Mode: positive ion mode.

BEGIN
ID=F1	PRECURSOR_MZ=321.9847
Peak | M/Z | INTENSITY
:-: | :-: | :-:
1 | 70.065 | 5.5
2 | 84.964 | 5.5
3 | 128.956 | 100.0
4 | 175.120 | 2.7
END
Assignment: Likely inorganic or metal-containing ion. Confidence 0.65. It comes off at 5.5 min.

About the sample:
Source: Homo sapiens
Instrument: ABI Sciex 6600 TripleTOF
Material: Cultured cells
Strain: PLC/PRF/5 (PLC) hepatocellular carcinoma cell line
Genotype: wild type
This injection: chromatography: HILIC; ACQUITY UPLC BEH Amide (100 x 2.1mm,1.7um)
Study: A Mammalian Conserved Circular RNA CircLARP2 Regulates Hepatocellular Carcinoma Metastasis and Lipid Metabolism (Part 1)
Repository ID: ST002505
